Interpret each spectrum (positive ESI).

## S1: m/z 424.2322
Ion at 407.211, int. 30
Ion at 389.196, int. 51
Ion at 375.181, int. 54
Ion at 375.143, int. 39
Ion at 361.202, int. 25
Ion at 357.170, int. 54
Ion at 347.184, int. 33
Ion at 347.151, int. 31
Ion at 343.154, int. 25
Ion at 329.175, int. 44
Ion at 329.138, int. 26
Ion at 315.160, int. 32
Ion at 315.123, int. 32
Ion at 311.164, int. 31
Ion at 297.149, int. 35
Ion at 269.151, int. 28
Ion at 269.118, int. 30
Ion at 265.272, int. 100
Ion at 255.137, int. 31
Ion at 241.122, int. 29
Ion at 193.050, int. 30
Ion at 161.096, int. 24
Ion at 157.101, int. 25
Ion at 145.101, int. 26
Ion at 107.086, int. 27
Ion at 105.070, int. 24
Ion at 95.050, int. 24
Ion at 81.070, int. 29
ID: Ion C22H34NO7+, likely [M+NH4]+ of C22H30O7; structure open. (p = 0.96). tR 543 s.
Annotated peaks: 81.070: C6H9+ | 95.050: C6H7O+ | 105.070: C8H9+ | 107.086: C8H11+ | 145.101: C11H13+ | 157.101: C12H13+ | 161.096: C11H13O+ | 193.050: C10H9O4+ | 297.149: C19H21O3+ | 311.164: C20H23O3+ | 315.160: C19H23O4+ | 329.138: C19H21O5+ (loss of C3H13NO2) | 329.175: C20H25O4+ (loss of C2H9NO3) | 343.154: C20H23O5+ (loss of C2H11NO2) | 357.170: C21H25O5+ (loss of CH9NO2) | 361.202: C21H29O5+ (loss of CH5NO2) | 375.181: C21H27O6+ (loss of CH7NO) | 389.196: C22H29O6+ (loss of H2O + NH3)

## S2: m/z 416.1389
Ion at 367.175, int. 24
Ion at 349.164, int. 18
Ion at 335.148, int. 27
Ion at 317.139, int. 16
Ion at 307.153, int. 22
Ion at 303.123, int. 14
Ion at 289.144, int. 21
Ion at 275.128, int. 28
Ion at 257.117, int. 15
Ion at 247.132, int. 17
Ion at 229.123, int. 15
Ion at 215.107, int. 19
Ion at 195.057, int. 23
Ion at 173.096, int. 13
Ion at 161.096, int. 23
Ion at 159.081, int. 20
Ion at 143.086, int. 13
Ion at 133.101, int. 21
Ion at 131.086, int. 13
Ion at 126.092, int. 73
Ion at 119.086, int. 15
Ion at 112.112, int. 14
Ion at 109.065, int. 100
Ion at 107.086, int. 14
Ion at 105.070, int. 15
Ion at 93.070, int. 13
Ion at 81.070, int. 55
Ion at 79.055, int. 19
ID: Best ion formula, uncertain: C20H28Cl2NO4+. A better scan would help confirm this. (p = 0.71). tR 551 s.
Annotated peaks: 79.055: C6H7+ | 81.070: C6H9+ | 93.070: C7H9+ | 105.070: C8H9+ | 107.086: C8H11+ | 109.065: C7H9O+ | 112.112: C7H14N+ | 119.086: C9H11+ | 126.092: C7H12NO+ | 131.086: C10H11+ | 133.101: C10H13+ | 143.086: C11H11+ | 159.081: C11H11O+ | 161.096: C11H13O+ | 173.096: C12H13O+ | 195.057: C11H12ClO+ | 215.107: C14H15O2+ | 229.123: C15H17O2+ | 257.117: C13H20ClNO2+• | 275.128: C16H19O4+ | 289.144: C17H21O4+ | 303.123: C14H22ClNO4+• | 317.139: C15H24ClNO4+•

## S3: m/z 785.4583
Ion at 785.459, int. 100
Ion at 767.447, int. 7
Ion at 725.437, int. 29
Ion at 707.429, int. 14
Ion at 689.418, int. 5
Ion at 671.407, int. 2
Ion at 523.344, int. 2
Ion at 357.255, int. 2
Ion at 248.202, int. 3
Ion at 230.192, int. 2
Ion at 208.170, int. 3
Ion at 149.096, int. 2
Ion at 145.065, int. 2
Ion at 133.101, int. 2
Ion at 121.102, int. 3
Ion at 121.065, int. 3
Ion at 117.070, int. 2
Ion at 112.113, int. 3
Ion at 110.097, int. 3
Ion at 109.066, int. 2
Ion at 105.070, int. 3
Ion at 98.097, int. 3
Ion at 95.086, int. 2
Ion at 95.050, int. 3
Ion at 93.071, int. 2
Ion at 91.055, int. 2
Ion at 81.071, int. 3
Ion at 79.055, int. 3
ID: Neutral losses: C2H4O2 to 725.437. Small ions: 149.096 C10H13O+, 133.101 C10H13+, 121.102 C9H13+, 121.065 C8H9O+, 117.070 C9H9+, 112.113 C7H14N+, 110.097 C7H12N+, 109.066 C7H9O+, 105.070 C8H9+, 98.097 C6H12N+, 95.086 C7H11+, 95.050 C6H7O+, 91.055 C7H7+, 81.071 C6H9+. No formula scored well. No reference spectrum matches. tR 548 s.

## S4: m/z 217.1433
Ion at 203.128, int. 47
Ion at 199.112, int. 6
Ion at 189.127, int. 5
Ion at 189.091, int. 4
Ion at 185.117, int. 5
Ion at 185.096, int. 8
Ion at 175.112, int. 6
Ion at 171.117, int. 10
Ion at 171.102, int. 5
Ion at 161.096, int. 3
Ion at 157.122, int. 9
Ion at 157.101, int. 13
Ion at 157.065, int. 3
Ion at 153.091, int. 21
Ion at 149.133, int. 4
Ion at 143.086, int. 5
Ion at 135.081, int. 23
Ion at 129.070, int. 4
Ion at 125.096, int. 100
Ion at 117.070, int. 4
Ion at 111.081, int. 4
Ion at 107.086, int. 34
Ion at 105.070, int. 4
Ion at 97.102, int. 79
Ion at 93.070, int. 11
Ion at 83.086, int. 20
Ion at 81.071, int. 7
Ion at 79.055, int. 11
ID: Tentatively Dimethyl azelate, COC(=O)CCCCCCCC(=O)OC (C11H20O4, [M+H]+). (p = 0.70). tR 555 s.
Candidates for C11H20O4 [M+H]+, with the chance of each: Dimethyl azelate, COC(=O)CCCCCCCC(=O)OC, p=70% | 10-Methoxy-10-oxodecanoic acid, COC(=O)CCCCCCCCC(=O)O, p=4% | none of these, p=26%
Annotated peaks: 79.055: C6H7+ | 81.071: C6H9+ | 83.086: C6H11+ | 93.070: C7H9+ | 97.102: C7H13+ | 107.086: C8H11+ | 125.096: C8H13O+ (loss of C3H8O3) | 135.081: C9H11O+ (loss of C2H10O3) | 153.091: C9H13O2+ (loss of C2H8O2) | 157.122: C9H17O2+ (loss of C2H4O2) | 171.102: C9H15O3+ (loss of C2H6O) | 185.117: C10H17O3+ (loss of CH4O) | 203.128: C10H19O4+ (loss of CH2)

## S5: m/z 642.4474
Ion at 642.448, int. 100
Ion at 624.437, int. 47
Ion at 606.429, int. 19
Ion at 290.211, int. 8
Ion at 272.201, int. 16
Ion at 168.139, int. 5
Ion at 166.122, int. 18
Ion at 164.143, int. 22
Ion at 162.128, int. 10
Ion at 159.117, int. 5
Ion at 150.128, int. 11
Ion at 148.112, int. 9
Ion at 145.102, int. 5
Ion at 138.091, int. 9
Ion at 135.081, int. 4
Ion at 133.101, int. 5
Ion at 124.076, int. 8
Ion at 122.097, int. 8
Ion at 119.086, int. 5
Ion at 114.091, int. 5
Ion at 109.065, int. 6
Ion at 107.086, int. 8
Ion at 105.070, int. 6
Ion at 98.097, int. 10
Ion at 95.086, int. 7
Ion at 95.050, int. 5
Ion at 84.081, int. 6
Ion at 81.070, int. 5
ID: Best ion formula, uncertain: C37H60N3O6+. (p = 0.54). tR 541 s.
Annotated peaks: 81.070: C6H9+ | 84.081: C5H10N+ | 95.050: C6H7O+ | 95.086: C7H11+ | 98.097: C6H12N+ | 105.070: C8H9+ | 107.086: C8H11+ | 109.065: C7H9O+ | 114.091: C6H12NO+ | 119.086: C9H11+ | 122.097: C8H12N+ | 124.076: C7H10NO+ | 133.101: C10H13+ | 135.081: C9H11O+ | 138.091: C8H12NO+ | 145.102: C11H13+ | 148.112: C10H14N+ | 150.128: C10H16N+ | 159.117: C12H15+ | 162.128: C11H16N+ | 164.143: C11H18N+ | 166.122: C10H16NO+ | 168.139: C10H18NO+ | 272.201: C18H26NO+ | 606.429: C37H56N3O4+ (loss of 2 H2O) | 624.437: C37H58N3O5+ (loss of H2O) | 642.448: C37H60N3O6+ precursor

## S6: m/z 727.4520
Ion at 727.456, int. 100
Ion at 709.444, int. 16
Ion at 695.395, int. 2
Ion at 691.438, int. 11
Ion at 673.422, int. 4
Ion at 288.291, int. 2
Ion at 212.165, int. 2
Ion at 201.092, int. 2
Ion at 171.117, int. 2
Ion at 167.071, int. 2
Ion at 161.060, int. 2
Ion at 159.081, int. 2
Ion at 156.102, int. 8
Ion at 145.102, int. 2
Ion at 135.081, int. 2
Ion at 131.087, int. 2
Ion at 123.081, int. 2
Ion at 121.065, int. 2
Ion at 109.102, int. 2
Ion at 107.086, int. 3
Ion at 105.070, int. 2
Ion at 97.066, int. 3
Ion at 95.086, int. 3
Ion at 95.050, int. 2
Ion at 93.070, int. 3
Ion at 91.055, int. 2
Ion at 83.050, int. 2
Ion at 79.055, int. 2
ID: Ion C41H63N2O9+, likely [M+H]+ of C41H62N2O9; structure open. A better scan would help confirm this. (p = 0.74). tR 547 s.
Annotated peaks: 79.055: C6H7+ | 83.050: C5H7O+ | 91.055: C7H7+ | 93.070: C7H9+ | 95.050: C6H7O+ | 95.086: C7H11+ | 97.066: C6H9O+ | 105.070: C8H9+ | 107.086: C8H11+ | 109.102: C8H13+ | 121.065: C8H9O+ | 123.081: C8H11O+ | 131.087: C10H11+ | 135.081: C9H11O+ | 145.102: C11H13+ | 156.102: C8H14NO2+ | 159.081: C11H11O+ | 161.060: C10H9O2+ | 167.071: C9H11O3+ | 171.117: C13H15+ | 201.092: C13H13O2+ | 212.165: C12H22NO2+ | 288.291: C17H38NO2+ | 673.422: C41H57N2O6+ (loss of 3 H2O) | 709.444: C41H61N2O8+ (loss of H2O) | 727.456: C41H63N2O9+ precursor

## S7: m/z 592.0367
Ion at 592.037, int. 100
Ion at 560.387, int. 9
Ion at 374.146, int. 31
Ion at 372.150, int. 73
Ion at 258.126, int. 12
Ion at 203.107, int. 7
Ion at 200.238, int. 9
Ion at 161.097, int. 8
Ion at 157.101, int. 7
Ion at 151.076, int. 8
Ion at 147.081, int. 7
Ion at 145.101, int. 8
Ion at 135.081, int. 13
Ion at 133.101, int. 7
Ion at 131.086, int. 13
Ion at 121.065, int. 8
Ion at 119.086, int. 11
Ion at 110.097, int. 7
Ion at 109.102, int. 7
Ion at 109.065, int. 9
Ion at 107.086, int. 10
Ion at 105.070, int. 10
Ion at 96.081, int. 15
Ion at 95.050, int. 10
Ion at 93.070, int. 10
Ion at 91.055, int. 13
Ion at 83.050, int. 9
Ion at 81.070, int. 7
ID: Small ions: 157.101 C12H13+, 145.101 C11H13+, 135.081 C9H11O+, 133.101 C10H13+, 131.086 C10H11+, 121.065 C8H9O+, 119.086 C9H11+, 110.097 C7H12N+, 109.102 C8H13+, 109.065 C7H9O+, 107.086 C8H11+, 105.070 C8H9+, 96.081 C6H10N+, 95.050 C6H7O+, 93.070 C7H9+, 91.055 C7H7+, 81.070 C6H9+. No formula scored well. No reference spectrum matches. tR 545 s.

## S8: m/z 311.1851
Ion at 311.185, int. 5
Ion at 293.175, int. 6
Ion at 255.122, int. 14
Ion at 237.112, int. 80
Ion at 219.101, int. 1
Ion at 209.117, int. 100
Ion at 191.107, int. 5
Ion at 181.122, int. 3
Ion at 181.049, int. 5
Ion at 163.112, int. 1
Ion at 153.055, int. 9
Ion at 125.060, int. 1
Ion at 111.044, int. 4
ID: Ion C17H27O5+, likely [M+H]+ of C17H26O5; structure open. (p = 0.83). tR 553 s.
Annotated peaks: 111.044: C6H7O2+ | 153.055: C8H9O3+ | 181.049: C9H9O4+ | 191.107: C12H15O2+ | 209.117: C12H17O3+ | 237.112: C13H17O4+ (loss of C4H10O) | 255.122: C13H19O5+ (loss of C4H8) | 293.175: C17H25O4+ (loss of H2O) | 311.185: C17H27O5+ precursor

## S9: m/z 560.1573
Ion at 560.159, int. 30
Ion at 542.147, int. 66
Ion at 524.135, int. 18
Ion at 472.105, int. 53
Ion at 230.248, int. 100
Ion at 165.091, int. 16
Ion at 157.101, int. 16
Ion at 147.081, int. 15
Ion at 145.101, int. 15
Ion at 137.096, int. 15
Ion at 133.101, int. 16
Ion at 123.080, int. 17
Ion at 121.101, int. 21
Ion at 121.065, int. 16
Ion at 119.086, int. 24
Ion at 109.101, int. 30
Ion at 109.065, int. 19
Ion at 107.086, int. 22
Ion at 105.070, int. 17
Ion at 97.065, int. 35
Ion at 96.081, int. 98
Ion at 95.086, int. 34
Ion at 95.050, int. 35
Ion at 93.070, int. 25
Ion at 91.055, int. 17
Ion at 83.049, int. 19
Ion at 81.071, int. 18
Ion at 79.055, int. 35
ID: Small ions: 165.091 C10H13O2+, 157.101 C12H13+, 145.101 C11H13+, 137.096 C9H13O+, 123.080 C8H11O+, 121.101 C9H13+, 121.065 C8H9O+, 119.086 C9H11+, 109.101 C8H13+, 109.065 C7H9O+, 107.086 C8H11+, 105.070 C8H9+, 97.065 C6H9O+, 96.081 C6H10N+, 95.086 C7H11+, 95.050 C6H7O+, 93.070 C7H9+, 83.049 C5H7O+, 81.071 C6H9+, 79.055 C6H7+. No formula scored well. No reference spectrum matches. tR 562 s.

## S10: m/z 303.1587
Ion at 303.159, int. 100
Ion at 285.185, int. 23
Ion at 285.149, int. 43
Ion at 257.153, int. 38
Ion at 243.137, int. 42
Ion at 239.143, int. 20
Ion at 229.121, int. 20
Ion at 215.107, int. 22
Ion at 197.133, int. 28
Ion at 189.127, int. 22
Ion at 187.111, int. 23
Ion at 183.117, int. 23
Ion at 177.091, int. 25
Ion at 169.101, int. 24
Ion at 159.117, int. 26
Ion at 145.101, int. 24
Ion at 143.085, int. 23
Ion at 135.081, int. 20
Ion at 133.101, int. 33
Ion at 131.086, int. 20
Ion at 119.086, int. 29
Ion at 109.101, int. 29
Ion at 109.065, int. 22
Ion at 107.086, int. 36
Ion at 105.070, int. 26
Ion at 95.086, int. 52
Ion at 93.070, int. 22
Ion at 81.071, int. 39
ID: Ion formula C18H23O4+; adduct and structure open. A better scan would help confirm this. (p = 0.94). tR 540 s.
Annotated peaks: 81.071: C6H9+ | 93.070: C7H9+ | 95.086: C7H11+ | 105.070: C8H9+ | 107.086: C8H11+ | 109.065: C7H9O+ | 109.101: C8H13+ | 119.086: C9H11+ | 131.086: C10H11+ | 133.101: C10H13+ | 135.081: C9H11O+ | 143.085: C11H11+ | 145.101: C11H13+ | 159.117: C12H15+ | 169.101: C13H13+ | 177.091: C11H13O2+ | 183.117: C14H15+ | 187.111: C13H15O+ | 189.127: C13H17O+ | 197.133: C15H17+ | 215.107: C14H15O2+ (loss of C4H8O2) | 239.143: C17H19O+ (loss of CH2O2 + H2O) | 285.149: C18H21O3+ (loss of H2O) | 303.159: C18H23O4+ precursor

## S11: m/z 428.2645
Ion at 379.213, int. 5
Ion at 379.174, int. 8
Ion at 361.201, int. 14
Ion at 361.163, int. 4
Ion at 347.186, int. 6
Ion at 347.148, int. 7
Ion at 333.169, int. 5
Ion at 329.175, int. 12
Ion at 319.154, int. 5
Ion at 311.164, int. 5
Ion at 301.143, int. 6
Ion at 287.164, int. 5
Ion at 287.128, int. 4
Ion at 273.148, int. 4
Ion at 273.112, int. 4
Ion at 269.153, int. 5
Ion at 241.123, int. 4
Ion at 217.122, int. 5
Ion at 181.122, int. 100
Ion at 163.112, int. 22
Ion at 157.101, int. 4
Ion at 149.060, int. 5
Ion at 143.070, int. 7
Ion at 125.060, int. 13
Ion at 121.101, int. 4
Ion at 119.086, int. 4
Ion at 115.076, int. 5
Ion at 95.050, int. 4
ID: Ion C22H38NO7+, likely [M+NH4]+ of C22H34O7; structure open. (p = 0.85). tR 555 s.
Annotated peaks: 115.076: C6H11O2+ | 121.101: C9H13+ | 125.060: C7H9O2+ | 143.070: C7H11O3+ | 149.060: C9H9O2+ | 157.101: C12H13+ | 163.112: C11H15O+ | 181.122: C11H17O2+ | 217.122: C14H17O2+ | 311.164: C20H23O3+ | 329.175: C20H25O4+ (loss of C2H13NO3) | 347.186: C20H27O5+ (loss of C2H11NO2) | 361.201: C21H29O5+ (loss of CH9NO2) | 379.213: C21H31O6+ (loss of CH7NO)

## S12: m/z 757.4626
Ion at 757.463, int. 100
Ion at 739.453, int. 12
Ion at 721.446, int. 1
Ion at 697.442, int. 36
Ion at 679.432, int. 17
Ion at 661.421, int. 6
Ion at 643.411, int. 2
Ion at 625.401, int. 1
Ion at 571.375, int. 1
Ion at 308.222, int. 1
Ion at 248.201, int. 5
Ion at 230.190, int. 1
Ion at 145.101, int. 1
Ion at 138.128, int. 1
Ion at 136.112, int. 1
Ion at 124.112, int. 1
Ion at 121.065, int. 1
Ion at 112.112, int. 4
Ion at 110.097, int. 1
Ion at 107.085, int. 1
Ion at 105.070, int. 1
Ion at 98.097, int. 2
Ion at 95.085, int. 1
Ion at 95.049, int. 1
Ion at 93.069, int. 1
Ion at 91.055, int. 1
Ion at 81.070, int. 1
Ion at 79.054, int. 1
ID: Ion C42H65N2O10+, likely [M+H]+ of C42H64N2O10; structure open. (p = 0.72). tR 564 s.
Candidates for C42H64N2O10 [M+H]+, with the chance of each: CNCCNCC1(O)C2OC(=O)C=C2C2C(CC3(O)C2(C)CCC2C3(O)CC3CC(C(C)C4CCCC4)CCC4C(O)CCC2(C=O)C34OC(C)=O)C1O (in silico), p=5% | CNCCNCC1(O)C2OC(=O)C=C2C2C(CC3(OC(C)=O)C2(C)CCC2C3(O)CC3CC(C(C)C4CCCC4)CCC4C(O)CCC2(C=O)C34O)C1O (in silico), p=3% | CNCCNCC1(O)C2OC(=O)C=C2C2C(CC3(O)C2(C)CCC2C3(O)CC3CC(C(C)C4CCCC4)CCC4C(OC(C)=O)CCC2(C=O)C34O)C1O (in silico), p=3% | none of these, p=89%
Annotated peaks: 98.097: C6H12N+ | 110.097: C7H12N+ | 112.112: C7H14N+ | 248.201: C16H26NO+ | 643.411: C40H55N2O5+ | 661.421: C40H57N2O6+ (loss of C2H8O4) | 679.432: C40H59N2O7+ (loss of C2H6O3) | 697.442: C40H61N2O8+ (loss of C2H4O2) | 739.453: C42H63N2O9+ (loss of H2O) | 757.463: C42H65N2O10+ precursor

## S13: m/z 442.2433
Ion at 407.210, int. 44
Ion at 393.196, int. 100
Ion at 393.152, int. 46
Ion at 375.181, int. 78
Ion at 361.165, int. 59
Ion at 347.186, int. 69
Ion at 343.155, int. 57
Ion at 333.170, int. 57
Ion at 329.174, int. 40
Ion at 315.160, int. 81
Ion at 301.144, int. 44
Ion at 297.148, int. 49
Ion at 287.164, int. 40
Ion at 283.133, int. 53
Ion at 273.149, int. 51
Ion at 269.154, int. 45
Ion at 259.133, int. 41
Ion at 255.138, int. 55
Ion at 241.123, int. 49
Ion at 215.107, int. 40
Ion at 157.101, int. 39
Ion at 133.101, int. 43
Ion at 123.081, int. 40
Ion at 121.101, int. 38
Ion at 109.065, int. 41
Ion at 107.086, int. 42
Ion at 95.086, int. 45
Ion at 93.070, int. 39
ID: Ion C22H36NO8+, likely [M+NH4]+ of C22H32O8; structure open. (p = 0.94). tR 557 s.
Annotated peaks: 93.070: C7H9+ | 95.086: C7H11+ | 107.086: C8H11+ | 109.065: C7H9O+ | 121.101: C9H13+ | 123.081: C8H11O+ | 133.101: C10H13+ | 157.101: C12H13+ | 215.107: C14H15O2+ | 241.123: C16H17O2+ | 297.148: C19H21O3+ | 315.160: C19H23O4+ | 333.170: C19H25O5+ | 343.155: C20H23O5+ (loss of C2H13NO3) | 347.186: C20H27O5+ (loss of C2H9NO3) | 361.165: C20H25O6+ (loss of C2H11NO2) | 375.181: C21H27O6+ (loss of CH9NO2)

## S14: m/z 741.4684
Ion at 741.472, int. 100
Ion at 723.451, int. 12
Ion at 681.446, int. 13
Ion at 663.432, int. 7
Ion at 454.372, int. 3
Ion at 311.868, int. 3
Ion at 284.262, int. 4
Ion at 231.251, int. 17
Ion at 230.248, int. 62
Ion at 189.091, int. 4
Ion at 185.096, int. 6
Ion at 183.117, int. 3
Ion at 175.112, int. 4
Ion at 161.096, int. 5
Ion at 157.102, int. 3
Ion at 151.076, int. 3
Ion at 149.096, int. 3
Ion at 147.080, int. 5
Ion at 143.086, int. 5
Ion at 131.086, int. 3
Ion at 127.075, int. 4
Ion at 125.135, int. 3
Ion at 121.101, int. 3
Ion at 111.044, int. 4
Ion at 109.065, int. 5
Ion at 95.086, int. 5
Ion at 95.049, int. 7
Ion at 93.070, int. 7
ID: Best ion formula, uncertain: C42H65N2O9+. (p = 0.57). tR 561 s.
Candidates for C42H64N2O9 [M+H]+, with the chance of each: pinnatoxin B, C=C1CCCC2=NCC(C)C(C)CC23CCC(C(N)C(=O)O)=CC3C2OC3(CC4CCCC5(CCC6(OC(CCC6(C)O)C1)O5)O4)CC(C)C(O)C2O3, p=38% | none of these, p=62%
Annotated peaks: 93.070: C7H9+ | 95.049: C6H7O+ | 95.086: C7H11+ | 109.065: C7H9O+ | 111.044: C6H7O2+ | 121.101: C9H13+ | 127.075: C7H11O2+ | 131.086: C10H11+ | 143.086: C11H11+ | 147.080: C10H11O+ | 149.096: C10H13O+ | 151.076: C9H11O2+ | 157.102: C12H13+ | 161.096: C11H13O+ | 175.112: C12H15O+ | 183.117: C14H15+ | 185.096: C13H13O+ | 189.091: C12H13O2+ | 230.248: C14H32NO+ | 741.472: C42H65N2O9+ precursor

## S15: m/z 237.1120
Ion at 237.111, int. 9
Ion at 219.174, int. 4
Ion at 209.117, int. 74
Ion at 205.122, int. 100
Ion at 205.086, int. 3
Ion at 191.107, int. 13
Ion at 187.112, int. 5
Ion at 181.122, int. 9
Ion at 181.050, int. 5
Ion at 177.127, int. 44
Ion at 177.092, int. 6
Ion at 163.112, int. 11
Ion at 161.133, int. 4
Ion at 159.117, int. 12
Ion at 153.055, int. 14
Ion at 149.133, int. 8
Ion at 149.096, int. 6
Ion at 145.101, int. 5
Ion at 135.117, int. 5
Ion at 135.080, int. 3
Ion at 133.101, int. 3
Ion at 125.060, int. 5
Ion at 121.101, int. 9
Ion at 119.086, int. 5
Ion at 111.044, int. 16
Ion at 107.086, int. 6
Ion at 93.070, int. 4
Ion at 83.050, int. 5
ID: Ion formula C13H17O4+; adduct and structure open. (p = 0.99). tR 553 s.
Annotated peaks: 83.050: C5H7O+ | 107.086: C8H11+ | 111.044: C6H7O2+ | 119.086: C9H11+ | 121.101: C9H13+ | 125.060: C7H9O2+ | 135.117: C10H15+ | 145.101: C11H13+ (loss of C2H4O4) | 149.096: C10H13O+ (loss of C3H4O3) | 149.133: C11H17+ (loss of C2O4) | 153.055: C8H9O3+ (loss of C5H8O) | 159.117: C12H15+ (loss of CH2O4) | 163.112: C11H15O+ (loss of C2H2O3) | 177.092: C11H13O2+ (loss of C2H4O2) | 181.050: C9H9O4+ (loss of C4H8) | 181.122: C11H17O2+ (loss of C2O2) | 191.107: C12H15O2+ (loss of CH2O2) | 209.117: C12H17O3+ (loss of CO) | 237.111: C13H17O4+ precursor

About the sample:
Source given for the study: environmental samples
Mass spectrometer: Q Exactive
Material: seawater dissolved organic matter
Extract: solid-phase extraction, PPL cartridge
Setting: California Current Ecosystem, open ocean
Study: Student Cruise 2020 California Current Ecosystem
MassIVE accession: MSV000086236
